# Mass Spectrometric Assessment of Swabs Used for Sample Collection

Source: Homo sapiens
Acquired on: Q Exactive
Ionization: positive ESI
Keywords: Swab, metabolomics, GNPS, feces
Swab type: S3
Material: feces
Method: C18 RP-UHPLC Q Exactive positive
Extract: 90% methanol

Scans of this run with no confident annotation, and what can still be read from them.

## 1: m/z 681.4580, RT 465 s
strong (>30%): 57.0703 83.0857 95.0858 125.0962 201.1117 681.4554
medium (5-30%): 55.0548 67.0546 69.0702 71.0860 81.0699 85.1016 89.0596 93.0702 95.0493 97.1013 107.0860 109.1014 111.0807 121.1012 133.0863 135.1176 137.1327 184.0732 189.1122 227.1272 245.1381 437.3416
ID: [M+Na]+ of C36H66O10; a weak lead is CCCCCCCCCCCCc1ccc(OCCOCCOCCOCCOCCOCCOCCOCCOCCO)cc1 or something close to it. This ion alone may not settle the call. (p = 0.51).
Peaks:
m/z 55.0548 C4H7+
m/z 57.0703 C4H9+
m/z 67.0546 C5H7+
m/z 69.0702 C5H9+
m/z 71.0860 C5H11+
m/z 81.0699 C6H9+
m/z 83.0857 C6H11+
m/z 85.1016 C6H13+
m/z 93.0702 C7H9+
m/z 95.0493 C6H7O+
m/z 95.0858 C7H11+
m/z 97.1013 C7H13+
m/z 107.0860 C8H11+
m/z 109.1014 C8H13+
m/z 111.0807 C7H11O+
m/z 135.1176 C10H15+
m/z 137.1327 C10H17+
m/z 184.0732 C9H12O4+•
m/z 189.1122 C9H17O4+
m/z 201.1117 C10H17O4+
m/z 227.1272 C12H19O4+
m/z 245.1381 C12H21O5+
m/z 681.4554 C36H66NaO10+ (precursor)

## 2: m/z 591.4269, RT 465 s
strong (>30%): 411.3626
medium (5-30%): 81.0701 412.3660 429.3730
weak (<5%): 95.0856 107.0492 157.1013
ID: [M+H]+ of C35H58O7; a weak lead is CCC(CCC(C)C1CCC2C3C(=O)C=C4CC(OC5OC(CO)C(O)C(O)C5O)CCC4(C)C3CCC12C)C(C)C or something close to it. Class: Steroids and steroid derivatives. (p = 0.67).
Peaks:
m/z 81.0701 C6H9+
m/z 95.0856 C7H11+
m/z 411.3626 C29H47O+
m/z 429.3730 C29H49O2+
Candidates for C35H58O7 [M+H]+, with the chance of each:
CCC(CCC(C)C1CCC2C3C(=O)C=C4CC(OC5OC(CO)C(O)C(O)C5O)CCC4(C)C3CCC12C)C(C)C: 67%
other: 33%

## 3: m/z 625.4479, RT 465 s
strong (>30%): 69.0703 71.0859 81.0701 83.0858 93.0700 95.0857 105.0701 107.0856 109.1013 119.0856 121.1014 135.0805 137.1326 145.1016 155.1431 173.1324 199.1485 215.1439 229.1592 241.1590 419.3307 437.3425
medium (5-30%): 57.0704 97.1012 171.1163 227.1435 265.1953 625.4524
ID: Best ion formula, uncertain: C39H61O6+. (p = 0.85).
Peaks:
m/z 57.0704 C4H9+
m/z 69.0703 C5H9+
m/z 71.0859 C5H11+
m/z 81.0701 C6H9+
m/z 83.0858 C6H11+
m/z 93.0700 C7H9+
m/z 95.0857 C7H11+
m/z 97.1012 C7H13+
m/z 105.0701 C8H9+
m/z 107.0856 C8H11+
m/z 109.1013 C8H13+
m/z 119.0856 C9H11+
m/z 135.0805 C9H11O+
m/z 137.1326 C10H17+
m/z 145.1016 C11H13+
m/z 155.1431 C10H19O+
m/z 171.1163 C13H15+
m/z 173.1324 C13H17+
m/z 199.1485 C15H19+
m/z 215.1439 C15H19O+
m/z 227.1435 C16H19O+
m/z 229.1592 C16H21O+
m/z 241.1590 C17H21O+
m/z 265.1953 C20H25+
m/z 419.3307 C30H43O+
m/z 437.3425 C30H45O2+
m/z 625.4524 C39H61O6+ (precursor)

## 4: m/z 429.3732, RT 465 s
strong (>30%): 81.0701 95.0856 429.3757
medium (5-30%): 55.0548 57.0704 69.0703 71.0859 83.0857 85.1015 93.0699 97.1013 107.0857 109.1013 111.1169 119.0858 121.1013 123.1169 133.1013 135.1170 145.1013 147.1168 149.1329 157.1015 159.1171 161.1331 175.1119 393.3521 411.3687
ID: [M+H]+ of C29H48O2; a weak lead is CCC(CCC(C)C1CCC2C3C(=O)C=C4CC(O)CCC4(C)C3CCC12C)C(C)C or something close to it. Class: Steroids and steroid derivatives. (p = 0.51).
Peaks:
m/z 55.0548 C4H7+
m/z 57.0704 C4H9+
m/z 69.0703 C5H9+
m/z 71.0859 C5H11+
m/z 81.0701 C6H9+
m/z 83.0857 C6H11+
m/z 85.1015 C6H13+
m/z 93.0699 C7H9+
m/z 95.0856 C7H11+
m/z 97.1013 C7H13+
m/z 107.0857 C8H11+
m/z 109.1013 C8H13+
m/z 111.1169 C8H15+
m/z 119.0858 C9H11+
m/z 123.1169 C9H15+
m/z 135.1170 C10H15+
m/z 145.1013 C11H13+
m/z 147.1168 C11H15+
m/z 149.1329 C11H17+
m/z 157.1015 C12H13+
m/z 159.1171 C12H15+
m/z 161.1331 C12H17+
m/z 175.1119 C12H15O+
m/z 393.3521 C29H45+ (loss of 2 H2O)
m/z 429.3757 C29H49O2+ (precursor)
Candidates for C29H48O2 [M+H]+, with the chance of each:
CCC(CCC(C)C1CCC2C3C(=O)C=C4CC(O)CCC4(C)C3CCC12C)C(C)C: 28%
Stigmastane-3,6-dione, CCC(CCC(C)C1CCC2C3CC(=O)C4CC(=O)CCC4(C)C3CCC12C)C(C)C: 8%
CCC(CCC(C)C1CCC2C3C(C=O)=C4CC(O)CCC4(C)C3CCC12C)C(C)C: 4%
CCC(CCC(C)C1CCC2C3C(=O)C(=O)C4CCCCC4(C)C3CCC12C)C(C)C: 3%
other: 57%

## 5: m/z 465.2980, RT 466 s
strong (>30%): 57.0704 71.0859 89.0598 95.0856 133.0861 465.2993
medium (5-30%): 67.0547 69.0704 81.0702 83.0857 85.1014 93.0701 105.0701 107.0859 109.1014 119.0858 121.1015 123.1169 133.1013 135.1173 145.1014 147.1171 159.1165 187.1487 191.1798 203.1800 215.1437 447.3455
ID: Best ion formula, uncertain: C30H41O4+. This spectrum alone may not be enough to confirm it. (p = 0.56).
Peaks:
m/z 57.0704 C4H9+
m/z 67.0547 C5H7+
m/z 69.0704 C5H9+
m/z 71.0859 C5H11+
m/z 81.0702 C6H9+
m/z 83.0857 C6H11+
m/z 85.1014 C6H13+
m/z 93.0701 C7H9+
m/z 95.0856 C7H11+
m/z 105.0701 C8H9+
m/z 107.0859 C8H11+
m/z 109.1014 C8H13+
m/z 119.0858 C9H11+
m/z 123.1169 C9H15+
m/z 135.1173 C10H15+
m/z 145.1014 C11H13+
m/z 147.1171 C11H15+
m/z 159.1165 C12H15+
m/z 187.1487 C14H19+
m/z 191.1798 C14H23+
m/z 203.1800 C15H23+
m/z 215.1437 C15H19O+
m/z 465.2993 C30H41O4+ (precursor)

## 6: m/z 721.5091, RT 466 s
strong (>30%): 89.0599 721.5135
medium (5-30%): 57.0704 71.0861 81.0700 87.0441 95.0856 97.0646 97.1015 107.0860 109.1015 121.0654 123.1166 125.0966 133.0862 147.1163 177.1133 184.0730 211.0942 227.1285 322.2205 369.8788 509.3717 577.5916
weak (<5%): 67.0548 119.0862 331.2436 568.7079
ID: Tentative formulas, best first: C38H73O12+ (score 0.71, explains 85%). Top candidate: [M+H]+ of C38H72O12. Under C38H73O12+: assigned ions: 331.2436 C25H31+, 227.1285 C12H19O4+, 147.1163 C11H15+, 123.1166 C9H15+, 121.0654 C8H9O+, 119.0862 C9H11+, 109.1015 C8H13+, 107.0860 C8H11+, 97.1015 C7H13+, 97.0646 C6H9O+, 95.0856 C7H11+, 89.0599 C4H9O2+, 87.0441 C4H7O2+, 81.0700 C6H9+, 71.0861 C5H11+, 67.0548 C5H7+, 57.0704 C4H9+.

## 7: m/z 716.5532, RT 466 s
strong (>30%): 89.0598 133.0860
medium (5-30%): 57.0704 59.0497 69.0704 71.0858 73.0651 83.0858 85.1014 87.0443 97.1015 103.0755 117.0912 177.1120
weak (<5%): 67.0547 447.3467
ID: [M+NH4]+ of C36H74O12; a weak lead is CCCCCCCCCCCCCCOCCOCCOCCOCCOCCOCCOCCOCCOCCOCCOCCO or something close to it. Class: Organooxygen compounds. (p = 0.56).
Peaks:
m/z 57.0704 C4H9+
m/z 59.0497 C3H7O+
m/z 69.0704 C5H9+
m/z 71.0858 C5H11+
m/z 73.0651 C4H9O+
m/z 83.0858 C6H11+
m/z 85.1014 C6H13+
m/z 87.0443 C4H7O2+
m/z 89.0598 C4H9O2+
m/z 97.1015 C7H13+
m/z 103.0755 C5H11O2+
m/z 117.0912 C6H13O2+
m/z 177.1120 C8H17O4+
Candidates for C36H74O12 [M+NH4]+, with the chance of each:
CCCCCCCCCCCCCCOCCOCCOCCOCCOCCOCCOCCOCCOCCOCCOCCO: 56%
other: 44%

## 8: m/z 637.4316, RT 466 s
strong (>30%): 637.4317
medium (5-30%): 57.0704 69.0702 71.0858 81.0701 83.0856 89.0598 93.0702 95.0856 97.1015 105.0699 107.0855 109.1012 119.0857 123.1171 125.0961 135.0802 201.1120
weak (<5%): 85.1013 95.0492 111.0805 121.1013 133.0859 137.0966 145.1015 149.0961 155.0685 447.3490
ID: Likely formula C34H62O9 ([M+Na]+, ion C34H62NaO9+). This ion alone may not settle the call. (p = 0.82).
Peaks:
m/z 57.0704 C4H9+
m/z 69.0702 C5H9+
m/z 71.0858 C5H11+
m/z 81.0701 C6H9+
m/z 83.0856 C6H11+
m/z 85.1013 C6H13+
m/z 93.0702 C7H9+
m/z 95.0492 C6H7O+
m/z 95.0856 C7H11+
m/z 97.1015 C7H13+
m/z 105.0699 C8H9+
m/z 107.0855 C8H11+
m/z 109.1012 C8H13+
m/z 111.0805 C7H11O+
m/z 119.0857 C9H11+
m/z 123.1171 C9H15+
m/z 135.0802 C9H11O+
m/z 137.0966 C9H13O+
m/z 145.1015 C11H13+
m/z 149.0961 C10H13O+
m/z 155.0685 C6H12NaO3+
m/z 201.1120 C10H17O4+
m/z 447.3490 C28H47O4+
m/z 637.4317 C34H62NaO9+ (precursor)

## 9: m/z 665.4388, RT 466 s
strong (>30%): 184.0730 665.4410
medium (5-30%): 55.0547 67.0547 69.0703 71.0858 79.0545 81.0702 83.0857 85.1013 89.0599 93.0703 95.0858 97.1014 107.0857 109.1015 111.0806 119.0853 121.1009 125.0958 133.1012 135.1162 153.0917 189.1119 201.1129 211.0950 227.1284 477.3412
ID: By mass alone: 153.0917 C9H13O2+, 119.0853 C9H11+, 111.0806 C7H11O+, 109.1015 C8H13+, 107.0857 C8H11+, 97.1014 C7H13+, 95.0858 C7H11+, 93.0703 C7H9+, 89.0599 C4H9O2+, 85.1013 C6H13+, 83.0857 C6H11+, 81.0702 C6H9+, 79.0545 C6H7+, 71.0858 C5H11+, 69.0703 C5H9+, 67.0547 C5H7+, 55.0547 C4H7+. Commonly read as 89.0599 (polyethylene glycol unit), though other structures fit.

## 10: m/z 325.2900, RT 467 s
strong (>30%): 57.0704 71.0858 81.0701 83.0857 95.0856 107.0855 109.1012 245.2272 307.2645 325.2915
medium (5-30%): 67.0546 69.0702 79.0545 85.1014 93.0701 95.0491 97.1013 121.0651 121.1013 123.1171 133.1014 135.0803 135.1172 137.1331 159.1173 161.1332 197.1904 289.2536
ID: Tentative formulas, best first: C24H37+ (score 0.21, explains 82%). By mass alone: 161.1332 C12H17+, 159.1173 C12H15+, 137.1331 C10H17+, 135.1172 C10H15+, 123.1171 C9H15+, 121.0651 C8H9O+, 109.1012 C8H13+, 107.0855 C8H11+, 97.1013 C7H13+, 95.0856 C7H11+, 95.0491 C6H7O+, 93.0701 C7H9+, 85.1014 C6H13+, 83.0857 C6H11+, 81.0701 C6H9+, 79.0545 C6H7+, 71.0858 C5H11+, 69.0702 C5H9+, 67.0546 C5H7+, 57.0704 C4H9+.

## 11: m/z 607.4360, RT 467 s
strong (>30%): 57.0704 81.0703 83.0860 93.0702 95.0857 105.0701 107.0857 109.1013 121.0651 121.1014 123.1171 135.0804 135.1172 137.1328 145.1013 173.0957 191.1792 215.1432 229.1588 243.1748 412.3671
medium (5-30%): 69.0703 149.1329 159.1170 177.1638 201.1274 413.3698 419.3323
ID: Tentative formulas, best first: C39H59O5+ (score 0.77, explains 94%). Top candidate: [M+H]+ of C39H58O5. Under C39H59O5+: assigned ions: 419.3323 C30H43O+, 243.1748 C17H23O+, 229.1588 C16H21O+, 215.1432 C15H19O+, 201.1274 C14H17O+, 191.1792 C14H23+, 177.1638 C13H21+, 173.0957 C12H13O+, 159.1170 C12H15+, 149.1329 C11H17+, 145.1013 C11H13+, 137.1328 C10H17+, 135.1172 C10H15+, 135.0804 C9H11O+, 123.1171 C9H15+, 121.0651 C8H9O+, 109.1013 C8H13+, 107.0857 C8H11+, 105.0701 C8H9+, 95.0857 C7H11+, 93.0702 C7H9+, 83.0860 C6H11+, 81.0703 C6H9+, 69.0703 C5H9+, 57.0704 C4H9+.

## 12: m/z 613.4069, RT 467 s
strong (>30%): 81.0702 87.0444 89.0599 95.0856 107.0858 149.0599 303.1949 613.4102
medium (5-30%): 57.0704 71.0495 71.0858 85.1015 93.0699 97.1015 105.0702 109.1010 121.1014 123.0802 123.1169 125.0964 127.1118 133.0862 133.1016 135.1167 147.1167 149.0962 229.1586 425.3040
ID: [M+Na]+ of C35H58O7; a weak lead is CCC(CCC(C)C1CCC2C3C(=O)C=C4CC(OC5OC(CO)C(O)C(O)C5O)CCC4(C)C3CCC12C)C(C)C or something close to it. Class: Steroids and steroid derivatives. This ion alone may not settle the call. (p = 0.56).
Peaks:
m/z 57.0704 C4H9+
m/z 71.0495 C4H7O+
m/z 71.0858 C5H11+
m/z 81.0702 C6H9+
m/z 85.1015 C6H13+
m/z 87.0444 C4H7O2+
m/z 93.0699 C7H9+
m/z 95.0856 C7H11+
m/z 97.1015 C7H13+
m/z 105.0702 C8H9+
m/z 107.0858 C8H11+
m/z 109.1010 C8H13+
m/z 123.0802 C8H11O+
m/z 123.1169 C9H15+
m/z 127.1118 C8H15O+
m/z 135.1167 C10H15+
m/z 147.1167 C11H15+
m/z 149.0599 C9H9O2+
m/z 149.0962 C10H13O+
m/z 229.1586 C16H21O+
m/z 303.1949 C19H27O3+
m/z 613.4102 C35H58NaO7+ (precursor)

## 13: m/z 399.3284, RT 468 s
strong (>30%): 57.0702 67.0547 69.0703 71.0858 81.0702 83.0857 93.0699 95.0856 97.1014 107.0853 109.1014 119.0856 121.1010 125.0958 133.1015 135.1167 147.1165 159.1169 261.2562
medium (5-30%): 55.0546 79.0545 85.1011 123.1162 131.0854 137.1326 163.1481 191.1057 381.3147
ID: Tentative formulas, best first: C24H47O2S+ (score 0.55, explains 96%). Under C24H47O2S+: assigned ions: 163.1481 C12H19+, 159.1169 C12H15+, 147.1165 C11H15+, 137.1326 C10H17+, 135.1167 C10H15+, 131.0854 C10H11+, 123.1162 C9H15+, 119.0856 C9H11+, 109.1014 C8H13+, 107.0853 C8H11+, 97.1014 C7H13+, 95.0856 C7H11+, 93.0699 C7H9+, 85.1011 C6H13+, 83.0857 C6H11+, 81.0702 C6H9+, 79.0545 C6H7+, 71.0858 C5H11+, 69.0703 C5H9+, 67.0547 C5H7+, 57.0702 C4H9+, 55.0546 C4H7+.

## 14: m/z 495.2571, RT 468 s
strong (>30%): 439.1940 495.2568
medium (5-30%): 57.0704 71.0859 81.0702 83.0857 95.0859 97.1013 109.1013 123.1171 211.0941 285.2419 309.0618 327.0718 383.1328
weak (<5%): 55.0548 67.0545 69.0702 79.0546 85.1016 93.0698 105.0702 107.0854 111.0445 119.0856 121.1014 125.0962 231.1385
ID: Tentative formulas, best first: C24H40NaO9+ (score 0.08, explains 91%). Losses from the precursor: C4H8 to 439.1940. By mass alone: 123.1171 C9H15+, 119.0856 C9H11+, 111.0445 C6H7O2+, 109.1013 C8H13+, 107.0854 C8H11+, 105.0702 C8H9+, 97.1013 C7H13+, 95.0859 C7H11+, 93.0698 C7H9+, 85.1016 C6H13+, 83.0857 C6H11+, 81.0702 C6H9+, 79.0546 C6H7+, 71.0859 C5H11+, 69.0702 C5H9+, 67.0545 C5H7+, 57.0704 C4H9+, 55.0548 C4H7+.

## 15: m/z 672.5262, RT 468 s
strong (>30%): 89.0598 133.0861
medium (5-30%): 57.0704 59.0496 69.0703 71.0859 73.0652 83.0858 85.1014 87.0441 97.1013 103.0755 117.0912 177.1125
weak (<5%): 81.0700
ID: [M+NH4]+ of C34H70O11; a weak lead is CCCCCCCCCCCCCCOCCOCCOCCOCCOCCOCCOCCOCCOCCOCCO or something close to it. Class: Organooxygen compounds. (p = 0.53).
Peaks:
m/z 57.0704 C4H9+
m/z 59.0496 C3H7O+
m/z 69.0703 C5H9+
m/z 71.0859 C5H11+
m/z 73.0652 C4H9O+
m/z 81.0700 C6H9+
m/z 83.0858 C6H11+
m/z 85.1014 C6H13+
m/z 87.0441 C4H7O2+
m/z 89.0598 C4H9O2+
m/z 97.1013 C7H13+
m/z 103.0755 C5H11O2+
m/z 117.0912 C6H13O2+
m/z 177.1125 C8H17O4+
Candidates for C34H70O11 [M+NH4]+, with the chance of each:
CCCCCCCCCCCCCCOCCOCCOCCOCCOCCOCCOCCOCCOCCOCCO: 35%
other: 65%
